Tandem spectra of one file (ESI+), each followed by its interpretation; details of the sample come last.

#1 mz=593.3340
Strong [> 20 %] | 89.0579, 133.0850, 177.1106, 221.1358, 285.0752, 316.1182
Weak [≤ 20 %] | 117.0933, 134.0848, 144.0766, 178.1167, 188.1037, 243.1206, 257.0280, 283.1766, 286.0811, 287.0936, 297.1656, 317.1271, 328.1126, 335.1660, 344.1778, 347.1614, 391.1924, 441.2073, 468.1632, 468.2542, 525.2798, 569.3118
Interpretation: Likely formula C33H44N4O6 ([M+H]+, ion C33H45N4O6+). A better scan would help confirm this. Eluted at 143 s.
Peaks: 391.1924: C25H27O4+; 335.1660: C22H23O3+; 316.1182: C17H18NO5+; 297.1656: C23H21+; 283.1766: C13H23N4O3+; 243.1206: C12H19O5+; 188.1037: C7H14N3O3+; 144.0766: C5H10N3O2+
Candidates for C33H44N4O6 [M+H]+, with the chance of each: 0.10 CCC1=C(C)C(=O)NC1CC1=NC(=Cc2[nH]c(CC3NC(=O)C(CC)C3C)c(C)c2CCC(=O)O)C(CCC(=O)O)=C1C (in silico); 0.03 CCC=C(C)C(Cc1[nH]c(C=C2N=C(CC3NC(=O)C(C)=C3CC)C(C)=C2CCC(=O)O)c(CCC(=O)O)c1C)NC=O; 0.87 none of these

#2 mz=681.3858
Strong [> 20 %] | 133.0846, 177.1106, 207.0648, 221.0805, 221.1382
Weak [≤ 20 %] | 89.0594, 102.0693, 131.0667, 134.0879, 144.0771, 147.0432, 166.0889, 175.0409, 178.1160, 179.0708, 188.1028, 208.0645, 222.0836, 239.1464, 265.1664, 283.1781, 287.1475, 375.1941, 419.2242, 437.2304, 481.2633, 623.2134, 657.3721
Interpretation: Best ion formula, uncertain: C36H57O12+. This ion alone may not settle the call. Eluted at 151 s.
Peaks: 481.2633: C22H41O11+; 419.2242: C20H35O9+; 287.1475: C14H23O6+; 283.1781: C12H27O7+; 265.1664: C12H25O6+; 239.1464: C10H23O6+; 221.1382: C10H21O5+; 221.0805: C12H13O4+; 207.0648: C11H11O4+; 179.0708: C10H11O3+; 177.1106: C8H17O4+; 175.0409: C10H7O3+; 147.0432: C9H7O2+; 133.0846: C6H13O3+; 89.0594: C4H9O2+

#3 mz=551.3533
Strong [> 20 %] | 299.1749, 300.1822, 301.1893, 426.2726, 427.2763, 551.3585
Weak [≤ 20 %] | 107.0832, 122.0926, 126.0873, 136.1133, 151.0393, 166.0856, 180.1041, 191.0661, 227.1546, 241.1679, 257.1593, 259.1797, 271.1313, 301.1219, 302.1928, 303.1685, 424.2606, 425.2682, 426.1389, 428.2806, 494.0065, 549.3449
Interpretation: Best ion formula, uncertain: C32H47N4O4+. Eluted at 182 s.
Peaks: 551.3585: C32H47N4O4+ precursor; 426.2726: C25H36N3O3+; 425.2682: C27H37O4+; 299.1749: C18H23N2O2+

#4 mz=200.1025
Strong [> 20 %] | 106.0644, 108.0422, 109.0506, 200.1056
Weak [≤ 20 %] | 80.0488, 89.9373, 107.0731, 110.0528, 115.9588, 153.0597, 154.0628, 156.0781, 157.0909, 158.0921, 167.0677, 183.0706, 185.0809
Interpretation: Likely formula C8H13N3O3 ([M+H]+, ion C8H14N3O3+). Eluted at 219 s.
Peaks: 106.0644: C7H8N+; 80.0488: C5H6N+

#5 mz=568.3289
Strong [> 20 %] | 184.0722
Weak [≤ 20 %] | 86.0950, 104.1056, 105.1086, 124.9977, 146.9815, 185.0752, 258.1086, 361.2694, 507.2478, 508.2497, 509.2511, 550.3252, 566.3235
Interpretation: A weak lead: PC 18:1;O2, C26H50NO10P, [M+H]+. Eluted at 316 s.
Peaks: 184.0722: C5H15NO4P+; 104.1056: C5H14NO+

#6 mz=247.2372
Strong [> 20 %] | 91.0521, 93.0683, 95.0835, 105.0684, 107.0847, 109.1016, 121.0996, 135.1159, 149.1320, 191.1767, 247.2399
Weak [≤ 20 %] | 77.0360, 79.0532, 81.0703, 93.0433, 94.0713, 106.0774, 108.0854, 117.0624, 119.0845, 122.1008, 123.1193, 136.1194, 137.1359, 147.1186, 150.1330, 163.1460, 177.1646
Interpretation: Best ion formula, uncertain: C16H32Na+. Eluted at 426 s.

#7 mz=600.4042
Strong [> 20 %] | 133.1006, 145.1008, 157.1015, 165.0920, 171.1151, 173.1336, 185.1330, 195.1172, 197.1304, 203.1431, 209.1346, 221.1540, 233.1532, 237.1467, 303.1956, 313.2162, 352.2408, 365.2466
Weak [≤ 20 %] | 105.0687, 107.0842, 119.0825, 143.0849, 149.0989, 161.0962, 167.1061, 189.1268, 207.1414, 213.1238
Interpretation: A weak lead: LPC 24:4, C32H58NO7P, [M+H]+. A better scan would help confirm this. Eluted at 537 s.
Peaks: 365.2466: C18H38O5P+; 303.1956: C19H27O3+; 237.1467: C14H21O3+; 233.1532: C15H21O2+; 221.1540: C14H21O2+; 213.1238: C8H22O4P+; 209.1346: C16H17+; 203.1431: C14H19O+; 195.1172: C15H15+; 189.1268: C13H17O+; 185.1330: C14H17+; 173.1336: C13H17+; 171.1151: C13H15+; 167.1061: C10H15O2+; 165.0920: C10H13O2+; 161.0962: C11H13O+; 157.1015: C12H13+; 145.1008: C11H13+; 143.0849: C11H11+; 133.1006: C10H13+; 107.0842: C8H11+; 105.0687: C8H9+

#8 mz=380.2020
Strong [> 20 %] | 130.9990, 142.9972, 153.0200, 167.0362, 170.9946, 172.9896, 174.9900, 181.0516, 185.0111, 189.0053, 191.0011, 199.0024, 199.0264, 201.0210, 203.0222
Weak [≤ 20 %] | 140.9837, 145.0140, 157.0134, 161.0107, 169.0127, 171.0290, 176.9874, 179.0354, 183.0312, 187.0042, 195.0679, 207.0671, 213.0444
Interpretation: Reads as metal adduct ion. Eluted at 617 s.

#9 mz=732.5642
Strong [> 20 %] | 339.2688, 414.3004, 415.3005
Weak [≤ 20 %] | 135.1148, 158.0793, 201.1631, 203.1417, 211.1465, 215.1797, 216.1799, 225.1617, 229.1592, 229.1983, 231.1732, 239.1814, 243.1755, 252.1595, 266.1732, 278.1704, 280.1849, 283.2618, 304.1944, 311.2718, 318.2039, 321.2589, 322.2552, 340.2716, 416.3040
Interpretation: Best ion formula, uncertain: C40H78NO10+. A better scan would help confirm this. Eluted at 720 s.
Peaks: 415.3005: C23H43O6+; 339.2688: C24H35O+; 321.2589: C24H33+; 318.2039: C19H28NO3+; 311.2718: C23H35+; 283.2618: C18H35O2+; 266.1732: C15H24NO3+; 252.1595: C14H22NO3+; 243.1755: C17H23O+; 239.1814: C18H23+; 231.1732: C16H23O+; 229.1592: C16H21O+; 225.1617: C17H21+; 215.1797: C16H23+; 211.1465: C16H19+; 203.1417: C14H19O+; 201.1631: C15H21+; 158.0793: C7H12NO3+

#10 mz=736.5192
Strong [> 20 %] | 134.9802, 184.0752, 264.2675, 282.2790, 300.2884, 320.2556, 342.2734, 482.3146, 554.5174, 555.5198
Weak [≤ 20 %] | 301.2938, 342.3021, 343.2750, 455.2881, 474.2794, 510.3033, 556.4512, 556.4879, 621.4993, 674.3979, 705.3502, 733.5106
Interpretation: A weak lead: PC 30:1;O2, C38H74NO10P, [M+H]+. A better scan would help confirm this. Eluted at 738 s.
Peaks: 556.4512: C32H63NO4P+; 554.5174: C34H68NO4+; 474.2794: C20H45NO9P+; 342.3021: C20H40NO3+; 300.2884: C18H38NO2+; 282.2790: C18H36NO+; 264.2675: C18H34N+

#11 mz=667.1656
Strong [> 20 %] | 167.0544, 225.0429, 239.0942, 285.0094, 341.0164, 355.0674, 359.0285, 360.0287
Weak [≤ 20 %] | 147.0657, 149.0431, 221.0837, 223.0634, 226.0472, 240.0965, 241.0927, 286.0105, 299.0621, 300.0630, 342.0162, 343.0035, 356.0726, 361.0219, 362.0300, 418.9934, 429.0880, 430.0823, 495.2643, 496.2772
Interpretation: Reads as siloxane background ion. Eluted at 755 s.

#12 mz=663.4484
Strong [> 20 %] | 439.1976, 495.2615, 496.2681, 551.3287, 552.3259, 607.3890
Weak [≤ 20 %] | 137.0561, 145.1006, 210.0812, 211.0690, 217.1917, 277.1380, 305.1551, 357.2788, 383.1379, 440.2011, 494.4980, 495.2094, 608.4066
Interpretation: [M+H]+ of C42H63O4P, probably Tris(2,4-di-tert-butylphenyl)phosphate, CC(C)(C)c1ccc(OP(=O)(Oc2ccc(C(C)(C)C)cc2C(C)(C)C)Oc2ccc(C(C)(C)C)cc2C(C)(C)C)c(C(C)(C)C)c1. Eluted at 765 s.
Peaks: 607.3890: C38H56O4P+; 551.3287: C34H48O4P+; 495.2615: C30H40O4P+; 383.1379: C22H24O4P+; 145.1006: C11H13+
Candidates for C42H63O4P [M+H]+, with the chance of each: 0.82 Tris(2,4-di-tert-butylphenyl)phosphate, CC(C)(C)c1ccc(OP(=O)(Oc2ccc(C(C)(C)C)cc2C(C)(C)C)Oc2ccc(C(C)(C)C)cc2C(C)(C)C)c(C(C)(C)C)c1; 0.18 none of these

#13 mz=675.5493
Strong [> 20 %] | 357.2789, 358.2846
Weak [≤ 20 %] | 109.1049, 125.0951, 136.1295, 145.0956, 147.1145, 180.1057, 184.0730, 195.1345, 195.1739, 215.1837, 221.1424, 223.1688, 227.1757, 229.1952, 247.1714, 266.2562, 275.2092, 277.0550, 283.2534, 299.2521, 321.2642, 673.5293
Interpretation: Best ion formula, uncertain: C42H75O6+. A better scan would help confirm this. Eluted at 779 s.
Peaks: 357.2789: C24H37O2+; 321.2642: C17H37O5+; 247.1714: C16H23O2+; 229.1952: C17H25+; 223.1688: C14H23O2+; 195.1739: C13H23O+; 125.0951: C8H13O+

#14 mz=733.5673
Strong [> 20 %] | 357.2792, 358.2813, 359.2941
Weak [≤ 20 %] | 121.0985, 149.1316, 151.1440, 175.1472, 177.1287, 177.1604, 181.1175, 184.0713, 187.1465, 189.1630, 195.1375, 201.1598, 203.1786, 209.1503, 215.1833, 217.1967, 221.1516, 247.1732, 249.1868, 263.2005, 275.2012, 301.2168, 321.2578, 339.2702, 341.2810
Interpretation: Best ion formula, uncertain: C48H77O5+. Eluted at 799 s.
Peaks: 359.2941: C24H39O2+; 357.2792: C24H37O2+; 341.2810: C24H37O+; 339.2702: C24H35O+; 321.2578: C24H33+; 301.2168: C20H29O2+; 275.2012: C18H27O2+; 263.2005: C17H27O2+; 249.1868: C16H25O2+; 221.1516: C14H21O2+; 217.1967: C16H25+; 203.1786: C15H23+; 195.1375: C12H19O2+; 189.1630: C14H21+; 187.1465: C14H19+; 177.1287: C12H17O+; 175.1472: C13H19+; 149.1316: C11H17+
Candidates, with the chance of each: 0.09 CCC=CCC=CCC=CCC=CCC=CCCCCCCCC(=O)OC1CCC2(C)C(CCC3C2CC(O)C2(C)C(C(C)CCC(=O)O)CCC32)C1 as [M+H]+; 0.08 CC(CCC(=O)O)C1CCC2C3CCC4CC(OC(=O)CCC(C)C5CCC6C7CCC8CC(O)CCC8(C)C7CC(O)C56C)CCC4(C)C3CCC12C as [M+H-H2O]+; 0.05 CC(CCC(=O)OC1CCC2(C)C(C1)CC(O)C1C2CCC2(C)C(C(C)CCC(=O)O)CCC12)C1CCC2C3C(O)CC4CCCCC4(C)C3CCC12C as [M+H-H2O]+; 0.05 CC(CCC(=O)OC1CCC2(C)C(CCC3C2CC(O)C2(C)C(C(C)CCC(=O)O)CCC32)C1)C1CCC2C3CCC4CC(O)CCC4(C)C3CCC12C as [M+H-H2O]+; 0.04 CC(CCC(=O)OC1CCC2(C)C(C1)CC(O)C1C2CCC2(C)C(C(C)CCC(=O)O)CCC12)C1CCC2C3CCC4CC(O)CCC4(C)C3CCC12C as [M+H-H2O]+ (in silico); 0.69 none of these

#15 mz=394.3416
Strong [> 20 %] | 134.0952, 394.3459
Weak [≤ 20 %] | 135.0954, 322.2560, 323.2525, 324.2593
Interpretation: Likely formula C28H43N ([M+H]+, ion C28H44N+). Eluted at 805 s.
Peaks: 394.3459: C28H44N+ precursor; 322.2560: C23H32N+; 134.0952: C9H12N+
Candidates for C28H43N [M+H]+, with the chance of each: 0.18 DODPA, CC(C)(C)CC(C)(C)c1ccc(Nc2ccc(C(C)(C)CC(C)(C)C)cc2)cc1; 0.82 none of these

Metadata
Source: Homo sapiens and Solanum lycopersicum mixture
MS platform: maXis
Study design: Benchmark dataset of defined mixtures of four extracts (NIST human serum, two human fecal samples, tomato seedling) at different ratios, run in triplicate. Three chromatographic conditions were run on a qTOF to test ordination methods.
Sample: serum percent: 50; extract: 70/30 methanol/water, SPE Oasis HLB; material: mixture of human serum (NIST SRM 1950), human fecal extracts and tomato seedling extract
Project: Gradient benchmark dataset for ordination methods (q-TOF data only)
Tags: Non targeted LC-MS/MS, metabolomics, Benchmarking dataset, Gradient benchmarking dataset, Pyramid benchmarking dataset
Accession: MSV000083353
